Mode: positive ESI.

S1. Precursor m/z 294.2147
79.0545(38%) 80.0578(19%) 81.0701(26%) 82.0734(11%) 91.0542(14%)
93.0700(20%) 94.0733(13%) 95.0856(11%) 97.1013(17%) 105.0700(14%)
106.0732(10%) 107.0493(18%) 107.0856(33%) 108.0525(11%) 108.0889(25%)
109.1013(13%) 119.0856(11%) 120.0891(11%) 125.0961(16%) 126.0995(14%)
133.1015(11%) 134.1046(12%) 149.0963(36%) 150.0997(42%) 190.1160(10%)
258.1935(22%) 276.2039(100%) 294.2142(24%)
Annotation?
Ion formula C18H29O3+; adduct and structure open. What was isolated is the M+1 isotope of that ion. Retention time: 12.1 min.

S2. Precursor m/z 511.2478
79.0545(17%)[C6H7+] 81.0701(44%)[C6H9+] 116.0166(51%)[C4H6NOS+] 138.0376(18%)[C7H8NS+] 166.0322(16%)[C8H8NOS+]
236.1105(32%)[C13H18NOS+] 248.1108(27%)[C14H18NOS+] 253.0647(22%) 264.1053(65%)[C14H18NO2S+] 276.1044(14%)[C15H18NO2S+]
282.1161(18%)[C14H20NO3S+] 292.0992(16%)[C15H18NO3S+] 294.1523(36%)[C16H24NO2S+] 310.1450(16%) 311.1418(16%)[C15H23N2O3S+]
321.1259(25%)[C16H21N2O3S+ loss of C9H18O4] 322.1469(13%)[C17H24NO3S+ loss of C8H15NO4] 323.1434(13%)[C16H23N2O3S+ loss of C9H16O4] 339.1380(34%)[C16H23N2O4S+ loss of C9H16O3] 344.1700(13%)
367.1326(38%)[C17H23N2O5S+ loss of C8H16O2] 396.1723(13%)[C19H28N2O5S+•] 397.1808(47%)[C19H29N2O5S+ loss of C6H10O2] 413.1745(78%)[C19H29N2O6S+ loss of C6H10O] 419.2002(20%)[C22H31N2O4S+ loss of C3H8O3]
447.1946(19%)[C23H31N2O5S+ loss of C2H8O2] 493.2373(100%)[C25H37N2O6S+ loss of H2O] 511.2469(40%)[precursor]
Identity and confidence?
Ion formula probably C25H39N2O7S+. A better scan would help confirm this. (p = 0.67). Retention time: 12.1 min.

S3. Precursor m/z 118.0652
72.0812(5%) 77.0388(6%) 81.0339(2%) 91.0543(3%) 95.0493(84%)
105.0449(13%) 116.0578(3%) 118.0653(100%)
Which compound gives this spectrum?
Ion formula probably C8H8N+. Retention time: 12.2 min.

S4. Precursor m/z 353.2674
71.0495(16%)[C4H7O+] 79.0545(47%)[C6H7+] 81.0701(100%)[C6H9+] 83.0494(28%)[C5H7O+] 91.0543(33%)[C7H7+]
93.0700(49%)[C7H9+] 95.0492(20%)[C6H7O+] 95.0856(36%)[C7H11+] 105.0700(26%)[C8H9+] 107.0492(18%)[C7H7O+]
107.0856(34%)[C8H11+] 109.0649(45%)[C7H9O+] 109.1013(17%)[C8H13+] 117.0699(17%)[C9H9+] 119.0857(28%)[C9H11+]
121.1012(26%)[C9H13+] 125.0961(16%)[C8H13O+] 131.0856(26%)[C10H11+] 133.1013(25%)[C10H13+] 135.1169(16%)[C10H15+]
145.1014(16%)[C11H13+] 147.1169(17%)[C11H15+] 149.0963(17%)[C10H13O+] 159.0806(18%)[C11H11O+ loss of C10H26O3] 261.1848(16%)
271.1692(30%) 289.1797(72%) 317.2110(32%)
What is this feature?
Ion C21H37O4+, likely [M+H]+ of C21H36O4; structure open. A better scan would help confirm this. (p = 0.78). Retention time: 12.2 min.

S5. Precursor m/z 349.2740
79.0544(21%)[C6H7+] 81.0701(31%)[C6H9+] 91.0543(16%)[C7H7+] 93.0700(31%)[C7H9+] 95.0856(20%)[C7H11+]
97.0650(12%)[C6H9O+] 105.0700(19%)[C8H9+] 107.0856(23%)[C8H11+] 109.0650(13%)[C7H9O+] 109.1014(13%)[C8H13+]
119.0856(28%)[C9H11+] 121.1012(17%)[C9H13+] 131.0856(14%)[C10H11+] 133.1014(24%)[C10H13+] 137.0964(14%)[C9H13O+]
145.1013(17%)[C11H13+] 147.1169(19%)[C11H15+] 149.0963(10%)[C10H13O+] 151.1119(15%)[C10H15O+ loss of C12H22O2] 159.1170(14%)[C12H15+ loss of C10H22O3]
163.1120(17%)[C11H15O+ loss of C11H22O2] 165.1277(12%)[C11H17O+ loss of C11H20O2] 229.1954(11%)[C17H25+ loss of C5H12O3] 239.1795(19%) 257.1901(27%)
275.2003(88%)[C18H27O2+ loss of C4H10O] 303.2312(15%)[C20H31O2+ loss of C2H6O] 349.2741(100%)[precursor]
Best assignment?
Ion formula probably C22H37O3+. (p = 0.72). Retention time: 12.2 min.

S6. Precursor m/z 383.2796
79.0545(49%)[C6H7+] 81.0701(100%)[C6H9+] 83.0857(21%)[C6H11+] 85.0650(20%)[C5H9O+] 91.0544(28%)[C7H7+]
93.0700(46%)[C7H9+] 95.0856(37%)[C7H11+] 97.0649(38%)[C6H9O+] 97.1012(21%)[C7H13+] 99.0805(30%)[C6H11O+]
105.0700(24%)[C8H9+] 107.0857(45%)[C8H11+] 109.0649(19%)[C7H9O+] 109.1014(24%)[C8H13+] 119.0857(25%)[C9H11+]
121.1013(56%)[C9H13+] 123.0805(44%)[C8H11O+] 125.0963(31%)[C8H13O+] 131.0858(23%)[C10H11+] 133.1014(19%)[C10H13+]
145.1015(19%)[C11H13+] 149.0963(46%)[C10H13O+] 163.1120(25%)[C11H15O+] 193.1226(77%)[C12H17O2+ loss of C10H22O3] 273.1851(40%)
291.1955(94%) 319.2265(26%)[C20H31O3+ loss of C2H8O2] 337.2375(39%)[C20H33O4+ loss of C2H6O]
What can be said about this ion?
Ion C22H39O5+, likely [M+H]+ of C22H38O5; structure open. (p = 0.76). Retention time: 12.2 min.

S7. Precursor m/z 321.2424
79.0545(30%)[C6H7+] 81.0701(35%)[C6H9+] 91.0543(22%)[C7H7+] 93.0700(28%)[C7H9+] 95.0856(23%)[C7H11+]
97.0649(25%)[C6H9O+] 97.1013(17%)[C7H13+] 105.0700(27%)[C8H9+] 107.0856(46%)[C8H11+] 109.0650(12%)[C7H9O+]
109.1013(12%)[C8H13+] 119.0857(22%)[C9H11+] 121.1013(16%)[C9H13+] 125.0962(16%)[C8H13O+ loss of C12H20O2] 131.0859(15%)[C10H11+ loss of C10H22O3]
133.1014(22%)[C10H13+ loss of C10H20O3] 135.0805(9%)[C9H11O+ loss of C11H22O2] 135.1171(10%)[C10H15+ loss of C10H18O3] 145.1014(18%)[C11H13+ loss of C9H20O3] 147.1170(16%)[C11H15+ loss of C9H18O3]
149.0963(25%)[C10H13O+ loss of C10H20O2] 159.1172(14%)[C12H15+ loss of C8H18O3] 163.1118(12%)[C11H15O+ loss of C9H18O2] 173.1326(10%)[C13H17+ loss of C7H16O3] 247.2061(12%)[C17H27O+ loss of C3H6O2]
257.1898(13%)[C18H25O+ loss of C2H8O2] 275.2005(100%)[C18H27O2+ loss of C2H6O] 321.2422(19%)[precursor]
Which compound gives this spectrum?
Tentatively the lipid FA 18:4;O ethyl ester (C20H32O3, [M+H]+). (p = 0.69). Retention time: 12.2 min.

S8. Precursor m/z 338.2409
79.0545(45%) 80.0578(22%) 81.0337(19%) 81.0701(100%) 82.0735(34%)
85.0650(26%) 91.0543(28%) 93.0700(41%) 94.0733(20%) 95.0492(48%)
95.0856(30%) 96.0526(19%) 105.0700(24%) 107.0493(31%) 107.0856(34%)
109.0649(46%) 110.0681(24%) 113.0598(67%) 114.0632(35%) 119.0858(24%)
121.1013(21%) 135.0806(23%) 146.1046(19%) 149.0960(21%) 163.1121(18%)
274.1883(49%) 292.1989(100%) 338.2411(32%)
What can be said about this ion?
Ion formula C20H33O4+; adduct and structure open. What was isolated is the M+1 isotope of that ion. (p = 0.97). Retention time: 12.3 min.

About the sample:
Organism listed for the study: Solanum lycopersicum
Acquired on: Q Exactive
Extract: methanol-water (1:1)
Method: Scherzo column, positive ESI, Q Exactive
Material: soil
Dataset: Tomato Endophyte Positive Mode
Accession: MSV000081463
